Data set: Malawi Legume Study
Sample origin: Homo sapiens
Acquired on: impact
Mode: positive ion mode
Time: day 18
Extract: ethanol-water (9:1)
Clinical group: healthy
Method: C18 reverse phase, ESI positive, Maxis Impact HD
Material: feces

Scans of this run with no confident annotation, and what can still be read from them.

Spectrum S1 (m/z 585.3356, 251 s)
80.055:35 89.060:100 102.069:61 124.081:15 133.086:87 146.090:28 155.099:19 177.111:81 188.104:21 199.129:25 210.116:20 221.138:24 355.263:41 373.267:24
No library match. Formula: undetermined. By mass alone: 89.060 C4H9O2+. Possible markers: 89.060 (polyethylene glycol unit).

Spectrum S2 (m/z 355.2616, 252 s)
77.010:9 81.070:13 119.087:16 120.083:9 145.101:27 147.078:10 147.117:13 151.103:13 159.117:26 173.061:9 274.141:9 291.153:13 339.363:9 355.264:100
Ion formula C24H35O2+; adduct and structure open. This scan alone may not settle the call.

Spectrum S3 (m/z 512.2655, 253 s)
76.040:36[C2H6NO2+] 80.056:24 87.045:29[C4H7O2+] 89.060:58 102.069:36 124.081:50 133.086:100 144.077:30 146.097:26[C10H12N+] 166.092:31 177.113:78 221.138:33 414.299:33[C26H40NO3+ (loss of H2O4S)] 512.269:24[C26H42NO7S+ precursor]
Tentative composition C26H42NO7S+. This scan alone may not settle the call. (p = 0.81).
Ranked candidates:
CC(CCC(=O)NCC(=O)O)C1CCC2C3CC=C4CC(OS(=O)(=O)O)CCC4(C)C3CCC12C as [M+H]+ (10%)
CC(CCC(=O)NCC(=O)O)C1CCC2C3C(O)CC4CC(OS(=O)(=O)O)CCC4(C)C3CCC12C as [M+H-H2O]+ (8%)
glycodeoxycholic acid 3-sulfate, CC(CCC(=O)NCC(=O)O)C1CCC2C3CCC4CC(OS(=O)(=O)O)CCC4(C)C3CC(O)C12C as [M+H-H2O]+ (3%)
not listed (79%)

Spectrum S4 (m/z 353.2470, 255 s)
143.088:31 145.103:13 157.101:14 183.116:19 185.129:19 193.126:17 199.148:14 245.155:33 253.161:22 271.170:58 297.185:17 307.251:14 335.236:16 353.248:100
Tentative composition C24H33O2+.

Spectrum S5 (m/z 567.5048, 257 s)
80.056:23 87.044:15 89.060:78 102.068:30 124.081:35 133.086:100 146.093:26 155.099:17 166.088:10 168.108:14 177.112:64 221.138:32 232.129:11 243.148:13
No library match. Formula: undetermined. By mass alone: 89.060 C4H9O2+, 87.044 C4H7O2+. Possible markers: 89.060 (polyethylene glycol unit).

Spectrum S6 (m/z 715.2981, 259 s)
80.055:19 87.045:31[C4H7O2+] 89.060:59 102.068:36 117.091:26[C6H13O2+] 124.082:50 133.086:100 146.093:30[C5H12N3O2+] 168.108:26 177.112:91 188.101:25 199.125:20 221.136:64 583.255:25
Ion C38H43N4O10+, likely [M+H]+ of C38H42N4O10; structure open. This scan alone may not settle the call. (p = 0.86)

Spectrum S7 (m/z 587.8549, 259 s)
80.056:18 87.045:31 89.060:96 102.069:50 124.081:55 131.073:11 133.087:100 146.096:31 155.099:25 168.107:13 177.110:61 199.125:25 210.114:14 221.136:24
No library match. Formula: undetermined. By mass alone: 89.060 C4H9O2+, 87.045 C4H7O2+. Possible markers: 89.060 (polyethylene glycol unit).

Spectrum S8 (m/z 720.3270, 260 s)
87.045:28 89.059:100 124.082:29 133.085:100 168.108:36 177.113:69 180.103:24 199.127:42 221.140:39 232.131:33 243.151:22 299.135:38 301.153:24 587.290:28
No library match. Formula: undetermined. By mass alone: 89.059 C4H9O2+, 87.045 C4H7O2+. Possible markers: 89.059 (polyethylene glycol unit).

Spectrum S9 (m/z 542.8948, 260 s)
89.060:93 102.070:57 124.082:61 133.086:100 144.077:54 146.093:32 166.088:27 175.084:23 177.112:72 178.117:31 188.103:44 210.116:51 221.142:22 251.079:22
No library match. Formula: undetermined. By mass alone: 166.088 C9H12NO2+, 89.060 C4H9O2+. Possible markers: 89.060 (polyethylene glycol unit).

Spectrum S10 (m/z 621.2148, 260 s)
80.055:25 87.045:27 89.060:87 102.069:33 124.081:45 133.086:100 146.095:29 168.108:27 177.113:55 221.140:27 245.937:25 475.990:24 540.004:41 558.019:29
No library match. Formula: undetermined. By mass alone: 89.060 C4H9O2+, 87.045 C4H7O2+. Possible markers: 89.060 (polyethylene glycol unit).

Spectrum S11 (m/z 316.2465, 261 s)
85.030:15[C4H5O2+] 95.051:5 103.982:5 105.033:10[C7H5O+] 130.033:6 149.059:67[C9H9O2+] 150.063:11 211.063:5 238.063:6 257.175:15[C14H25O4+ (loss of C3H9N)] 263.766:6 273.147:5 314.237:6 316.248:100[C17H34NO4+ precursor]
Ion formula C17H34NO4+; adduct and structure open. This scan alone may not settle the call. (p = 0.93)

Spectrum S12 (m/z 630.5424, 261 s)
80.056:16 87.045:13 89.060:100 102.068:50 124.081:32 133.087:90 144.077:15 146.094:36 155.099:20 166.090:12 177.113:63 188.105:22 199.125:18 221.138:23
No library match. Formula: undetermined. By mass alone: 89.060 C4H9O2+, 87.045 C4H7O2+. Possible markers: 89.060 (polyethylene glycol unit).

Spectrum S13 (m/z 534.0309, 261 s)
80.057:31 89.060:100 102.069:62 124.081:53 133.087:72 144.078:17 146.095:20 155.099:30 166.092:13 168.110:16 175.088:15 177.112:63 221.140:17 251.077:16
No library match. Formula: undetermined. By mass alone: 89.060 C4H9O2+. Possible markers: 89.060 (polyethylene glycol unit).

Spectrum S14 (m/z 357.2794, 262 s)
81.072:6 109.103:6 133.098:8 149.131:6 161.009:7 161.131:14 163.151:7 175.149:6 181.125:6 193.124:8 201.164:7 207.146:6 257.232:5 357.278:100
Ion formula C24H37O2+; adduct and structure open.

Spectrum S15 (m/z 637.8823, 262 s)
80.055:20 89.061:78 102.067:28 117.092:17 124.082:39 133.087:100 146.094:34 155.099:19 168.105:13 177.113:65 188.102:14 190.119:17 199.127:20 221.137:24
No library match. Formula: undetermined. By mass alone: 117.092 C6H13O2+, 89.061 C4H9O2+. Possible markers: 89.061 (polyethylene glycol unit).

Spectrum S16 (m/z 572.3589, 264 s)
80.055:39 87.045:18[C4H7O2+] 89.060:100 102.068:57 124.080:19 133.085:74 144.077:26 146.096:21[C10H12N+] 155.100:27 166.090:17 168.110:13 177.112:38 199.126:20 518.321:20
Tentatively Tyr-CA, CC(CCC(=O)NC(Cc1ccc(O)cc1)C(=O)O)C1CCC2C3C(O)CC4CC(O)CCC4(C)C3CC(O)C12C or a related isomer (C33H49NO7, [M+H]+). This scan alone may not settle the call. (p = 0.56).
Ranked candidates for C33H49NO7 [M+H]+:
Tyr-CA, CC(CCC(=O)NC(Cc1ccc(O)cc1)C(=O)O)C1CCC2C3C(O)CC4CC(O)CCC4(C)C3CC(O)C12C (28%)
not listed (72%)

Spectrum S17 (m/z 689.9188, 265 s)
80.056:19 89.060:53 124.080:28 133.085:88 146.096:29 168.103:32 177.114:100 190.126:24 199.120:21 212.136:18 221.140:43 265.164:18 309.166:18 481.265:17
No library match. Formula: undetermined. By mass alone: 89.060 C4H9O2+. Possible markers: 89.060 (polyethylene glycol unit).

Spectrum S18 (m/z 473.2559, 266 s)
153.062:5 161.135:9[C9H21S+] 163.114:11[C8H19OS+] 175.160:6 247.175:7[C13H27O2S+] 331.215:8 337.256:6 357.227:8 357.281:100[C21H41O2S+] 358.286:23 375.287:10[C24H39O3+ (loss of H2O4S)] 403.208:6 431.278:8 437.213:5
Ion C24H41O7S+, likely [M+H]+ of C24H40O7S; structure open. Likely class: Steroids and steroid derivatives. (p = 0.82)

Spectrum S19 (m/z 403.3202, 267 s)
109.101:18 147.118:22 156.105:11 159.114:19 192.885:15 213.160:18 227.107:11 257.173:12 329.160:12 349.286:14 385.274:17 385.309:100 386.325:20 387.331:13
Tentative composition C26H43O3+. Some main peaks are unassigned, so the spectrum may be mixed.

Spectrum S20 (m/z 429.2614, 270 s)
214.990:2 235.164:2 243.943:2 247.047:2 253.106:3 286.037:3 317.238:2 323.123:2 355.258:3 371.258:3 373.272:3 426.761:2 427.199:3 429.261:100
Tentative composition C24H38NaO5+. This scan alone may not settle the call.

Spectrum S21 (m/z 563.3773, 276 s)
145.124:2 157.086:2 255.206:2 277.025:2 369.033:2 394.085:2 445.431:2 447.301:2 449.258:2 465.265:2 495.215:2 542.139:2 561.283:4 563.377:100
Ion formula C27H56NaO10+; adduct and structure open. Another ion of the same compound would help confirm this.

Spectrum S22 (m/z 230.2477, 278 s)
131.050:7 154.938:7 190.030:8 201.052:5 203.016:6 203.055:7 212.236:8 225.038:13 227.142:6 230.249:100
Tentative composition C14H32NO+.

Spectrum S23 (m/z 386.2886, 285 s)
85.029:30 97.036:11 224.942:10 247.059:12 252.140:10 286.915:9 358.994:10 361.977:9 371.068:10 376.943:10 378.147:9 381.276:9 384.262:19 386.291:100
Tentative composition C21H40NO5+. This scan alone may not settle the call.

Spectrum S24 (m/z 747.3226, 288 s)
299.138:100 300.142:14 378.977:7 391.701:6 440.981:7 461.194:65 462.202:9[C26H28N3O5+] 584.281:7 585.267:15 587.280:6 588.056:8 668.014:7 713.124:7 747.321:7[C39H47N4O11+ precursor]
Tentative composition C39H47N4O11+. This scan alone may not settle the call. (p = 0.72).
Ranked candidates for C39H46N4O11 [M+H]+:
C=CC1=C(C)C(=Cc2[nH]c(Cc3[nH]c(C=C4NC(=O)C(C)=C4C=C)c(C)c3CCC(=O)OCC3OC(O)C(O)C(O)C3O)c(CCC(=O)O)c2C)NC1=O (25%)
C=CC1=C(C)C(=Cc2[nH]c(Cc3[nH]c(C=C4NC(=O)C(C)=C4C=C)c(C)c3CCC(=O)O)c(CCC(=O)OC3OC(CO)C(O)C(O)C3O)c2C)NC1=O (13%)
not listed (62%)

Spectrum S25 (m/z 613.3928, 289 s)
127.114:10 141.018:12[C6H5O4+] 189.165:6[C14H21+] 365.323:30 366.329:6 383.329:100[C27H43O+] 384.333:24 385.335:8 401.337:14 402.350:6 511.209:6 559.359:10[C33H51O7+ (loss of 3 H2O)] 577.374:11[C33H53O8+ (loss of 2 H2O)] 595.375:8
Tentatively cholestane-3,7,12,25-tetrol-3-glucuronide, CC(CCCC(C)(C)O)C1CCC2C3C(O)CC4CC(OC5OC(C(=O)O)C(O)C(O)C5O)CCC4(C)C3CC(O)C12C or a related isomer (C33H56O10, [M+H]+). (p = 0.51).
Ranked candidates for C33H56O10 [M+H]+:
cholestane-3,7,12,25-tetrol-3-glucuronide, CC(CCCC(C)(C)O)C1CCC2C3C(O)CC4CC(OC5OC(C(=O)O)C(O)C(O)C5O)CCC4(C)C3CC(O)C12C (20%)
not listed (80%)

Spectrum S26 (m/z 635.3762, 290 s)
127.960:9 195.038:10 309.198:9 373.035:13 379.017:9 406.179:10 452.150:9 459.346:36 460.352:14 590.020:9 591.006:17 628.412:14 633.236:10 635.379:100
Tentative composition C33H56NaO10+. This scan alone may not settle the call.

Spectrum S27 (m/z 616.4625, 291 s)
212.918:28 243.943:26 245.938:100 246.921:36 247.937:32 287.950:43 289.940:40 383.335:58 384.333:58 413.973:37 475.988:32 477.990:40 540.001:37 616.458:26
Ion formula C30H66NO11+; adduct and structure open. This scan alone may not settle the call. Some main peaks are unassigned, so the spectrum may be mixed.

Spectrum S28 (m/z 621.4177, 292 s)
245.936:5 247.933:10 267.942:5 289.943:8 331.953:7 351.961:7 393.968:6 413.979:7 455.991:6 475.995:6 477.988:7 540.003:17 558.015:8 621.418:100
Tentative composition C30H62NaO11+. Another ion of the same compound would help confirm this.

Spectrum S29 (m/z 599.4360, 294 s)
102.068:17 115.079:13 117.092:97[C6H13O2+] 136.050:11 175.133:100[C9H19O3+] 176.139:34 221.934:12 233.174:54[C12H25O4+] 234.157:12 291.224:20 357.927:10 367.180:11 469.923:13 578.355:15
[M+H]+ of C30H62O11; best candidate, uncertain: PPG (10), CC(O)COC(C)COC(C)COC(C)COC(C)COC(C)COC(C)COC(C)COC(C)COC(C)CO. (p = 0.51).
Ranked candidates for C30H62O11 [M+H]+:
PPG (10), CC(O)COC(C)COC(C)COC(C)COC(C)COC(C)COC(C)COC(C)COC(C)COC(C)CO (51%)
CC(O)COC(C)COC(C)COC(C)COC(C)COCC(C)OCC(C)OCC(C)OCC(C)OCC(C)O (18%)
not listed (31%)
